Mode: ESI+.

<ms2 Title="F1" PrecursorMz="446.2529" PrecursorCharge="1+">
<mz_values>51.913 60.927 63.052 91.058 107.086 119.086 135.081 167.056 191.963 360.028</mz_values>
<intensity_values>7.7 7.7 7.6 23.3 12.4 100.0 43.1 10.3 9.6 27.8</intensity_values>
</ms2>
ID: Tentative composition C24H33N5NaO2+. RT = 0.8 min.
Peak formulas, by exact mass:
- 107.086: C8H11+
- 119.086: C9H11+
- 135.081: C9H11O+

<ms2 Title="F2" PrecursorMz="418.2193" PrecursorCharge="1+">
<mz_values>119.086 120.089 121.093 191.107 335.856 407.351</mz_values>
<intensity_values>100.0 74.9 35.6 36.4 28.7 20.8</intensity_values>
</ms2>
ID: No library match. Ranked ion formulas (unconfirmed): C18H32N3O8+ (score 0.20, explains 61%). RT = 0.8 min

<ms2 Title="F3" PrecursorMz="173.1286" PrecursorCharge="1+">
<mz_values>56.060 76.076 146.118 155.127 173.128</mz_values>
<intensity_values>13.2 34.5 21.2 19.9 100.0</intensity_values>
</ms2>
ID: Tentative composition C8H17N2O2+. The spectrum may be mixed. RT = 1.1 min.
Peak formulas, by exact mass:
- 76.076: C3H10NO+
- 146.118: C7H16NO2+
- 173.128: precursor

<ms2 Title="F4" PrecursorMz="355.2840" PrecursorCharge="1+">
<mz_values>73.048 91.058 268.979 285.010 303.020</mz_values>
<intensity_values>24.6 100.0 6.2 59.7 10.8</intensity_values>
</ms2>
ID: Reads as siloxane background ion. The spectrum may be mixed. RT = 1.2 min

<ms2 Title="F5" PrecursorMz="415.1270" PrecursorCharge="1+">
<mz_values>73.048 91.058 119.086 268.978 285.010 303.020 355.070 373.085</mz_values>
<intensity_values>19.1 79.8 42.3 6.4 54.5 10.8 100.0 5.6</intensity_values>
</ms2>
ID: Reads as siloxane background ion. RT = 1.2 min

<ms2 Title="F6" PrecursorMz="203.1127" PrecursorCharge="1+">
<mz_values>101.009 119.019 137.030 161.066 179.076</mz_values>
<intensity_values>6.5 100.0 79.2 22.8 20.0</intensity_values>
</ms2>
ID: Likely magnesium adduct ion: MgC8H19O4+. RT = 1.2 min

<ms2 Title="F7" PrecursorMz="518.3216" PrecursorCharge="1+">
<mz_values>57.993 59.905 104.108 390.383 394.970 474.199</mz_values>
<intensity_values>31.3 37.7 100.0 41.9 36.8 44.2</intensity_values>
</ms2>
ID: Tentatively the lipid LPC 16:0 (C24H50NO7P, [M+Na]+). Some main peaks are unassigned, so the spectrum may be mixed. RT = 1.4 min

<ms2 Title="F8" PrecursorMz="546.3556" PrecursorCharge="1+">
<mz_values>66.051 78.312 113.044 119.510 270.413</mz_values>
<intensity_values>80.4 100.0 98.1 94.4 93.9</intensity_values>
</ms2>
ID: Tentative composition C28H53NO7P+. A better scan would help confirm this. Some main peaks are unassigned, so the spectrum may be mixed. RT = 1.4 min

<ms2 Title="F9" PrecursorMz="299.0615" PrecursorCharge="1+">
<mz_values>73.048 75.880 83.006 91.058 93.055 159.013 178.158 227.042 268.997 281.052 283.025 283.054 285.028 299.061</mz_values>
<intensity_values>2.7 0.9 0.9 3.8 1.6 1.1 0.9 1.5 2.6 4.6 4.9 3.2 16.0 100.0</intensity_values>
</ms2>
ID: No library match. Formula: undetermined. Mass differences fit H2O to 281.052. RT = 1.5 min

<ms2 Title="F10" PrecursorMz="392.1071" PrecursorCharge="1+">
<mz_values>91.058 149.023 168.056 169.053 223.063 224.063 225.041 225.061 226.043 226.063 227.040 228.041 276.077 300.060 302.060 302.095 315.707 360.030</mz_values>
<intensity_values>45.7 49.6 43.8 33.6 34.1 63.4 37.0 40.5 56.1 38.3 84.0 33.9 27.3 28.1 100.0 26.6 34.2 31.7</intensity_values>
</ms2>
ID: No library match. Ranked ion formulas (unconfirmed): C21H18N3O3S+ (score 0.70, explains 82%). If C21H18N3O3S+: peaks explained: 302.060 C14H12N3O3S+, 300.060 C18H10N3S+, 276.077 C16H10N3O2+, 168.056 C10H6N3+, 149.023 C8H5O3+. RT = 1.6 min

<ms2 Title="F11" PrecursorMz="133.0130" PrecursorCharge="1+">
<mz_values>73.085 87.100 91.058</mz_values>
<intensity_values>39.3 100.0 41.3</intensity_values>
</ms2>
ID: Tentative composition C4H5O5+. RT = 1.6 min

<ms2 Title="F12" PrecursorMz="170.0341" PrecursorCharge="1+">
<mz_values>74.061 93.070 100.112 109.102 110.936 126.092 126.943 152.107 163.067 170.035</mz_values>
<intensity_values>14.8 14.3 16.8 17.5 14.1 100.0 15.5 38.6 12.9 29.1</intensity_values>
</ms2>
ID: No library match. Formula: undetermined. RT = 1.9 min

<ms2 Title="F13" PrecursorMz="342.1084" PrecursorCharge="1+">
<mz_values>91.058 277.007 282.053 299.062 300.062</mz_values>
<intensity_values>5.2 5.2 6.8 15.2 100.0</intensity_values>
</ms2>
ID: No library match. Ranked ion formulas (unconfirmed): C15H18F2N3O2S+ (score 0.51, explains 56%); C17H16N3O5+ (score 0.48, explains 53%). The first would be C15H17F2N3O2S as [M+H]+. If C15H18F2N3O2S+: fragment formulas: 300.062 C12H12F2N3O2S+, 282.053 C12H10F2N3OS+, 91.058 C4H11S+. Mass differences fit C3H6 to 300.062. RT = 2.0 min

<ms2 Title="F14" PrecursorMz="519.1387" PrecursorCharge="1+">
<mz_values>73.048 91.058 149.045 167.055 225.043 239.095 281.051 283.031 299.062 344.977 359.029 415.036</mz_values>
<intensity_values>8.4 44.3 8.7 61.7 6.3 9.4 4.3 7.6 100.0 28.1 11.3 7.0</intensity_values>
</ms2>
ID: Reads as siloxane background ion. RT = 2.5 min

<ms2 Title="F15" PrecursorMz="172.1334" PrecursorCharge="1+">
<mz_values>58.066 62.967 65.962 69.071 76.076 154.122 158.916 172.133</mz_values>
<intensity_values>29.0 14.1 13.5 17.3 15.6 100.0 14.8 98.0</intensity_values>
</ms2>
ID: Ion formula C9H18NO2+; adduct and structure open. A better scan would help confirm this. RT = 3.1 min

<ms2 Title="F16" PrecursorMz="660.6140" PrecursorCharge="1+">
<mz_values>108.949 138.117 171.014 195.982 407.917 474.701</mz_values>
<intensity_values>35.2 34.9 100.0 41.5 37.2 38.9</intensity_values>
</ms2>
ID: Reads as inorganic or metal-containing ion. RT = 3.4 min

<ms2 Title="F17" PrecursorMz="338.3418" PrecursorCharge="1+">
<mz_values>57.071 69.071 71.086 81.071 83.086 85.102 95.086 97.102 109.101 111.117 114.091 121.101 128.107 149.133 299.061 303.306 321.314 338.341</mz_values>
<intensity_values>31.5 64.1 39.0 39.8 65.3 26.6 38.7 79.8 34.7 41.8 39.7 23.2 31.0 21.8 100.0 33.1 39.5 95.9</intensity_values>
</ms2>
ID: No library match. Formula: undetermined. Mass differences fit H2O + NH3 to 303.306. RT = 3.7 min

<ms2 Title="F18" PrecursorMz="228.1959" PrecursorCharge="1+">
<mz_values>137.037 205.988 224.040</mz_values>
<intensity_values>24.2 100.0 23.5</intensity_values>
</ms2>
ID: Ion formula C13H26NO2+; adduct and structure open. Some main peaks are unassigned, so the spectrum may be mixed. The spectrum may be mixed. RT = 3.7 min

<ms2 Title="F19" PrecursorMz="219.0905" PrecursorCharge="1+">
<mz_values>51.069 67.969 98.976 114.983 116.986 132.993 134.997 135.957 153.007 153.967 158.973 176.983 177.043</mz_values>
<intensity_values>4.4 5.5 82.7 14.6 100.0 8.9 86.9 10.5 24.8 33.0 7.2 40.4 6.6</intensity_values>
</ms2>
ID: Likely calcium adduct ion: CaC8H19O4+. The spectrum may be mixed. RT = 4.3 min

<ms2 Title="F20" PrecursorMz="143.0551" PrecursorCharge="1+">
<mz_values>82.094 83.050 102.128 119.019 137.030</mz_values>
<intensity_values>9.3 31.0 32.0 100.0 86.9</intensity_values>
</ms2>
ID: Likely magnesium adduct ion: MgC5H11O3+. RT = 4.4 min

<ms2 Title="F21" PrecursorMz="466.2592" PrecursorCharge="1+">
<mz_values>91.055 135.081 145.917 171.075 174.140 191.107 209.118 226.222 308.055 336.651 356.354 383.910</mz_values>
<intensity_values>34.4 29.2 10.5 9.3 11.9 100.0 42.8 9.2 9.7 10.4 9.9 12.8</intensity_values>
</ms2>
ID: Ion C28H36NO5+, likely [M+NH4]+ of C28H32O5; structure open. Likely class: Benzene and substituted derivatives. RT = 4.6 min.
Ranked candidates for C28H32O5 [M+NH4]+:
- CC(C)(c1ccc(OCC(O)COCc2ccccc2)cc1)c1ccc(OCC2CO2)cc1 (in silico): 0.19
- other: 0.81
Peak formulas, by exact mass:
- 91.055: C7H7+
- 135.081: C9H11O+
- 174.140: C13H18+•
- 191.107: C12H15O2+
- 209.118: C12H17O3+

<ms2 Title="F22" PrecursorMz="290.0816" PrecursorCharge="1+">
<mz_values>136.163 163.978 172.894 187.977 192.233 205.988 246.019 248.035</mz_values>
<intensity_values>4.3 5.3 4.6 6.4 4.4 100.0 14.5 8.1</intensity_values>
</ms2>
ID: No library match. Formula: undetermined. RT = 4.6 min

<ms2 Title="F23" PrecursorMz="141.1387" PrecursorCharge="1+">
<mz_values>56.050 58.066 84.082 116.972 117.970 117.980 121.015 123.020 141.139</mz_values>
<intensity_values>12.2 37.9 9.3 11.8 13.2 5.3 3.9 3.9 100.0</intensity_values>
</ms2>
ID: Ion formula C8H17N2+; adduct and structure open. A better scan would help confirm this. RT = 4.7 min.
Peak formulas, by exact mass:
- 56.050: C3H6N+
- 58.066: C3H8N+
- 84.082: C5H10N+
- 141.139: precursor

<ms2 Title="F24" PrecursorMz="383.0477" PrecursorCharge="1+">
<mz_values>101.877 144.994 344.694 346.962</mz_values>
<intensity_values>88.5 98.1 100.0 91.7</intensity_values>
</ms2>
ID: Reads as inorganic or metal-containing ion. RT = 4.8 min

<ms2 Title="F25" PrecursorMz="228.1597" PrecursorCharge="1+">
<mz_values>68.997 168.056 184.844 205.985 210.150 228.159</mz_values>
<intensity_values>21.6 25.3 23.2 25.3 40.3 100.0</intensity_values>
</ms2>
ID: Tentative composition C12H22NO3+. The spectrum may be mixed. RT = 4.8 min

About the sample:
Organism: Homo sapiens
Mass spectrometer: Thermo Scientific Q Exactive Orbitrap
Treatment: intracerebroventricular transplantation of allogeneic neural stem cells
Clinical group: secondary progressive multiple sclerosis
Method: lipidomics positive mode
Material: cerebrospinal fluid
Time: 1 month after transplantation
This injection: time group: FU1
Dataset: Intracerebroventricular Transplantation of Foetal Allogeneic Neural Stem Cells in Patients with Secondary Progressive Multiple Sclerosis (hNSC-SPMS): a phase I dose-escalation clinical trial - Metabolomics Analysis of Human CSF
